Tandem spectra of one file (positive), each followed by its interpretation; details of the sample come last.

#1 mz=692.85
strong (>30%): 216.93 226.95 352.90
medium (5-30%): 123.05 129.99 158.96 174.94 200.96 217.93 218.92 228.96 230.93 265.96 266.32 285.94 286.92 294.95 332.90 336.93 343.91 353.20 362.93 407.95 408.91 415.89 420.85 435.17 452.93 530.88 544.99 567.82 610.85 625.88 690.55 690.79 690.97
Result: Reads as inorganic or metal-containing ion. It comes off at 13.1 min.

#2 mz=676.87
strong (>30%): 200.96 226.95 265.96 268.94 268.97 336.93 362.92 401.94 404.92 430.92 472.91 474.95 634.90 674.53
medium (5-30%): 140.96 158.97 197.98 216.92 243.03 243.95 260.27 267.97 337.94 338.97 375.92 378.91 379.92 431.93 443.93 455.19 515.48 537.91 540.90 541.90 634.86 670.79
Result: Reads as inorganic or metal-containing ion. It comes off at 12.8 min.

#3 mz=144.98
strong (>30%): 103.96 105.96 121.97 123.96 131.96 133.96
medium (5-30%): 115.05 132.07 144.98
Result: Reads as inorganic or metal-containing ion. It comes off at 12.9 min.

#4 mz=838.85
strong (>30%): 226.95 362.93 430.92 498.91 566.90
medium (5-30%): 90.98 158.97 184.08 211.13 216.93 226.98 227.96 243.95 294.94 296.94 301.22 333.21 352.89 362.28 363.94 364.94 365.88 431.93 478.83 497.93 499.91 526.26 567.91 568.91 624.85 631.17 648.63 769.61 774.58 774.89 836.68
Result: Likely salt cluster ion: C12H12O24Na13+. This scan alone may not settle the call. It comes off at 12.9 min.

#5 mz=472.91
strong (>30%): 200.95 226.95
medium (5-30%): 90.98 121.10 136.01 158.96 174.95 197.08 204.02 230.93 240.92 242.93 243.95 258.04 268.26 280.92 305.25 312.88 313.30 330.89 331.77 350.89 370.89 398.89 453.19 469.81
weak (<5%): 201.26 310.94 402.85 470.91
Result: Reads as inorganic or metal-containing ion. It comes off at 13.1 min.

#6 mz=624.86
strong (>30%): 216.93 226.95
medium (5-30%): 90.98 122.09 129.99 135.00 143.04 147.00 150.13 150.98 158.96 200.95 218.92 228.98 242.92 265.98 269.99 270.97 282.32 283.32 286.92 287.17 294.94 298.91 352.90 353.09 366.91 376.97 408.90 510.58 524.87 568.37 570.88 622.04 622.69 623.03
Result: Reads as inorganic or metal-containing ion. It comes off at 13.0 min.

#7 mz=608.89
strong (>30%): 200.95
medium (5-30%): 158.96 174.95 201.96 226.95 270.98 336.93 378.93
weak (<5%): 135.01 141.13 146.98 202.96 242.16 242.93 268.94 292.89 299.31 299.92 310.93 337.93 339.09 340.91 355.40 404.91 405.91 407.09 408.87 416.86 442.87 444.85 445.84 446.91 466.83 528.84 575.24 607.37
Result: Reads as inorganic or metal-containing ion. It comes off at 13.2 min.

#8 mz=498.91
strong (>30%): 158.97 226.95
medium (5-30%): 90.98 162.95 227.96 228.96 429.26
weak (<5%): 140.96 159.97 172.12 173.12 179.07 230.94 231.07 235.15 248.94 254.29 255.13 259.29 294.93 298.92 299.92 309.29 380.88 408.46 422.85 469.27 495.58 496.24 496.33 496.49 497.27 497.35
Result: Reads as inorganic or metal-containing ion. It comes off at 12.7 min.

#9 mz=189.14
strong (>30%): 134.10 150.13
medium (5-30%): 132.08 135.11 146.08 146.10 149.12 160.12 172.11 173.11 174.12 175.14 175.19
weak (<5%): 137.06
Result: Composition C12H17N2+; not identified further. It comes off at 13.0 min.

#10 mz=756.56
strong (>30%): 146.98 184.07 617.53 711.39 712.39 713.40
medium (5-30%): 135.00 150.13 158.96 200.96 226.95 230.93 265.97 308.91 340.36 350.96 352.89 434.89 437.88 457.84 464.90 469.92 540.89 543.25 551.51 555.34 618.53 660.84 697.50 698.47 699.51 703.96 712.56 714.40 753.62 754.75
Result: Tentative composition C42H79NO8P+. It comes off at 12.9 min.

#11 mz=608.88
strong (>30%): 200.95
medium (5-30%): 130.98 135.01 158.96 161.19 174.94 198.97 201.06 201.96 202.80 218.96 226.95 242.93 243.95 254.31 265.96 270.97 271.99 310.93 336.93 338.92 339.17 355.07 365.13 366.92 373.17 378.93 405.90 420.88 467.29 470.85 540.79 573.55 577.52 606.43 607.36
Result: Reads as inorganic or metal-containing ion. It comes off at 13.1 min.

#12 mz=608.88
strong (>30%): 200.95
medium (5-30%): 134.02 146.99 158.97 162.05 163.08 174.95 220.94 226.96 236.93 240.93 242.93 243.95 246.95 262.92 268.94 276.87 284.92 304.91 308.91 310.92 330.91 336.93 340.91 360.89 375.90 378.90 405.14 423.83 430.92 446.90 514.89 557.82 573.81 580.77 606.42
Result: Reads as inorganic or metal-containing ion. It comes off at 13.2 min.

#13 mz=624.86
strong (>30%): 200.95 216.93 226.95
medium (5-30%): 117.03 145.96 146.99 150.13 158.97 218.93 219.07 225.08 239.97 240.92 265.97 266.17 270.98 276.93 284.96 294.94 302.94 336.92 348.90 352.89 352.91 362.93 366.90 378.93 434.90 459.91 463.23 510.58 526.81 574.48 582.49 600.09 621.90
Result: Reads as inorganic or metal-containing ion. It comes off at 13.0 min.

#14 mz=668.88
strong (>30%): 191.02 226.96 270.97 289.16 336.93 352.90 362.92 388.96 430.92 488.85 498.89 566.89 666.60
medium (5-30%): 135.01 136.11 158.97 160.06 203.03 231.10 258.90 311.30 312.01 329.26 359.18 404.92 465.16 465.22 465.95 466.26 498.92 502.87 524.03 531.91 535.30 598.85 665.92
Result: Reads as inorganic or metal-containing ion. It comes off at 12.8 min.

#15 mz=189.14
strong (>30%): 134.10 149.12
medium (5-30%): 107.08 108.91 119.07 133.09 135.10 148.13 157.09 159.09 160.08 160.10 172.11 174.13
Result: Composition C12H17N2+; not identified further. This scan alone may not settle the call. It comes off at 13.0 min.

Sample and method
Species: Homo sapiens
Acquired on: maXis
Clinical group: cystic fibrosis
Material: sputum
Method: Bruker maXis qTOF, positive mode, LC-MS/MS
Extract: ethyl acetate then methanol
Study: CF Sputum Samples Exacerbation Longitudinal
